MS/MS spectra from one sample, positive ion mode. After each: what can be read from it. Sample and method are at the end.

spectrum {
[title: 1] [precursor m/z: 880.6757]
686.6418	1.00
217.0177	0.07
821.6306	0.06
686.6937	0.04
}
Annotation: Tentatively the lipid PC 41:1 (C49H96NO8P, [M+Na]+). Another ion of the same compound would help confirm this. Eluted at 545 s.

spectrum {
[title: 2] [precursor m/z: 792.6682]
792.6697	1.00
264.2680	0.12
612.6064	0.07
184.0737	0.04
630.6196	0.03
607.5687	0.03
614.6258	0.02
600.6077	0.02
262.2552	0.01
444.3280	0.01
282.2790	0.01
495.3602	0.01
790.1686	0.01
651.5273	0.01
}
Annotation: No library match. Formula: undetermined. Losses from the precursor: C6H10O5 to 630.6196, C6H12O6 to 612.6064. Eluted at 477 s.

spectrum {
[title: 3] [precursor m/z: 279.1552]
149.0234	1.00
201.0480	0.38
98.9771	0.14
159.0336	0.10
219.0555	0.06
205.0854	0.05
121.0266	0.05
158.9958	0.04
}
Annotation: Probably not a sample metabolite as such: calcium adduct ion, CaC10H27N2O4+. Eluted at 310 s.

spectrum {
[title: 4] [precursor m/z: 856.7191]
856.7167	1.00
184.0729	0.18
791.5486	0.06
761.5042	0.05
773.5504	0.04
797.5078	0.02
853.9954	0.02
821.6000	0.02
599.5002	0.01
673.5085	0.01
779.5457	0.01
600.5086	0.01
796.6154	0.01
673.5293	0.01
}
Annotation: Ion C50H99NO7P+, likely [M+H]+ of C50H98NO7P; structure open. Eluted at 543 s.

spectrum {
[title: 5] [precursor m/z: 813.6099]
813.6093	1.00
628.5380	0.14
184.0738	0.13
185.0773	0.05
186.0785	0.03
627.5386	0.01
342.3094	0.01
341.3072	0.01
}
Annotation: Ion formula probably C45H86N2O8P+. A better scan would help confirm this. Eluted at 392 s.

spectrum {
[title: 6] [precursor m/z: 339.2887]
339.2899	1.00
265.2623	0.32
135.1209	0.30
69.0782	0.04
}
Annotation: Ion formula probably C21H39O3+. Another ion of the same compound would help confirm this. Eluted at 458 s.

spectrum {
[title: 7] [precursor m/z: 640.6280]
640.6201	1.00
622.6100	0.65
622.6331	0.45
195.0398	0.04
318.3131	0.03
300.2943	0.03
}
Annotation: Likely inorganic or metal-containing ion. Eluted at 493 s.

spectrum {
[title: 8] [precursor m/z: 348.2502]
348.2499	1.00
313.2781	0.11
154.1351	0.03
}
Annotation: Ion formula probably C19H35NNaO3+. Another ion of the same compound would help confirm this. Eluted at 135 s.

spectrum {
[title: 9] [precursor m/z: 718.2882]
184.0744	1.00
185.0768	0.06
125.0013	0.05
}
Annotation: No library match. Formula: undetermined. Eluted at 368 s.

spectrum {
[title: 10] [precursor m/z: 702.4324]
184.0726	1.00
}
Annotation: Probably PS 30:3, C36H64NO10P, as [M+H]+. Eluted at 348 s.
Fragment ions: 184.0726 C5H15NO4P+

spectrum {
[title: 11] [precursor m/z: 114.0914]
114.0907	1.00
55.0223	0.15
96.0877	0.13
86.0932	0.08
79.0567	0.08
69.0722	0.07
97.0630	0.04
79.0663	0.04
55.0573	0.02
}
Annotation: Ion formula C6H12NO+; adduct and structure open. Eluted at 172 s.

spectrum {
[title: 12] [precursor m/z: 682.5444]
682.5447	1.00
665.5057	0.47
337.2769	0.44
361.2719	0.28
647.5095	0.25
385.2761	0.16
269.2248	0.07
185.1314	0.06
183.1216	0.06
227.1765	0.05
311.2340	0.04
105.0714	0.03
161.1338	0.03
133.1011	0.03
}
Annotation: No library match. Formula: undetermined. Losses from the precursor: H2O + NH3 to 647.5095. Fragments with one fitting formula: 133.1011 C10H13+. Eluted at 429 s.

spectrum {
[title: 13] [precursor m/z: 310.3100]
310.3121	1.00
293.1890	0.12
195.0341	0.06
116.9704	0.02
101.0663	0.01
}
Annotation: Ion formula probably C20H40NO+. Eluted at 230 s.

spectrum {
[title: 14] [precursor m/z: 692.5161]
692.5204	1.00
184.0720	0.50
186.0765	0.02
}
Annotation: Ion formula probably C37H75NO8P+. A better scan would help confirm this. Eluted at 335 s.

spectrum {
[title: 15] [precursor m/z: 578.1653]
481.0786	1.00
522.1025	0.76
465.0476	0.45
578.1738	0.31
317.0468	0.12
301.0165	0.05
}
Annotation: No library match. Tentative formulas, best first: C22H32N3O13S+, score 0.12. Losses from the precursor: C4H8 to 522.1025. Eluted at 276 s.

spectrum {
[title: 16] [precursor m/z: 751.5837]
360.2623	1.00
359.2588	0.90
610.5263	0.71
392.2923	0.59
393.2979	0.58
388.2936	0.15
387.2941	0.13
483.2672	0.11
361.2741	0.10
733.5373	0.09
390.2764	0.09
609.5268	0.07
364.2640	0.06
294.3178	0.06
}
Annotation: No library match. Tentative formulas, best first: C43H79N2O8+, score 0.09. Eluted at 416 s.

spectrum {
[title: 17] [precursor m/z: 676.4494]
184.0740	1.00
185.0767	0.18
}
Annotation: Ion C35H67NO9P+, likely [M+H]+ of C35H66NO9P; structure open. Eluted at 306 s.
Fragment ions: 184.0740 C5H15NO4P+

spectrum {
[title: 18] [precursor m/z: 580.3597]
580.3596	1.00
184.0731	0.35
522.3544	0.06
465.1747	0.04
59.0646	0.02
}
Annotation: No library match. Tentative formulas, best first: C28H55NO9P+, score 0.45. Eluted at 118 s.

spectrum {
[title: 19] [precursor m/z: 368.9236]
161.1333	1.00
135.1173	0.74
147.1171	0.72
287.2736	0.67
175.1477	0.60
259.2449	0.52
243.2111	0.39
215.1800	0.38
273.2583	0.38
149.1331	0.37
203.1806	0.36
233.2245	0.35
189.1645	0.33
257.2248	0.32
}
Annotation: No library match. Formula: undetermined. Fragments with one fitting formula: 161.1333 C12H17+, 149.1331 C11H17+, 147.1171 C11H15+, 135.1173 C10H15+. Eluted at 644 s.

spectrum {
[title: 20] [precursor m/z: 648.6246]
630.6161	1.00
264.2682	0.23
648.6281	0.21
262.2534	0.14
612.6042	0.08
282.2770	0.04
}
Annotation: Tentatively the lipid Cer 42:2;O2 (C42H81NO3, [M+H]+). Eluted at 511 s.
Fragment ions: 648.6281 C42H82NO3+ precursor; 630.6161 C42H80NO2+ (H2O lost); 264.2682 C18H34N+; 262.2534 C18H32N+

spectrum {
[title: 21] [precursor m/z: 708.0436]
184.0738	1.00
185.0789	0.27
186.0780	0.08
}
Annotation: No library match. Formula: undetermined. Eluted at 351 s.

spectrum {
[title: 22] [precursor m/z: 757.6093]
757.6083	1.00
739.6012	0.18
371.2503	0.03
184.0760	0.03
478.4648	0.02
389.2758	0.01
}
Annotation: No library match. Tentative formulas, best first: C46H81N2O6+, score 0.14. Losses from the precursor: H2O to 739.6012. Eluted at 579 s.

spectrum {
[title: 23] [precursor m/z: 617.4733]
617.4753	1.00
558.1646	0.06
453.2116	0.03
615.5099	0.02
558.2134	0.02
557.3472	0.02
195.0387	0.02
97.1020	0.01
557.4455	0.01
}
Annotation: Ion formula probably C36H66NaO6+. Another ion of the same compound would help confirm this. Eluted at 139 s.

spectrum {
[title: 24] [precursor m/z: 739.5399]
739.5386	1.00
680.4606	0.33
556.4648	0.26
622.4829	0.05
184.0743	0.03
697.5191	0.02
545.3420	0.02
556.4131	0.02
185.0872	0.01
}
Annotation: Probably SM 34:2;O3, C39H77N2O7P, as [M+Na]+. Eluted at 302 s.
Fragment ions: 739.5386 C39H77N2NaO7P+ precursor; 697.5191 C38H75NaO7P+ (CH2N2 lost); 680.4606 C36H68NNaO7P+ (C3H9N lost)

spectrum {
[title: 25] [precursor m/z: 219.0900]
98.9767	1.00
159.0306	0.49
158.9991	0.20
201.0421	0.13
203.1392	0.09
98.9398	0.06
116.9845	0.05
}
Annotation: Likely metal adduct ion. Eluted at 215 s.

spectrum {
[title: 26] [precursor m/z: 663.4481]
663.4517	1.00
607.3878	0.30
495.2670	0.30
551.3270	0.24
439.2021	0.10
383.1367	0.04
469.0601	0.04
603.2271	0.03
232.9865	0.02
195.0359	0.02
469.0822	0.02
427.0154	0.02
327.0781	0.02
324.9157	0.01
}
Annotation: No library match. Tentative formulas, best first: C35H69O7P2+, score 0.28. Losses from the precursor: C4H8 to 607.3878. Eluted at 733 s.

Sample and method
Species: Homo sapiens
Material: plasma
Method: QTOF positive mode
Project: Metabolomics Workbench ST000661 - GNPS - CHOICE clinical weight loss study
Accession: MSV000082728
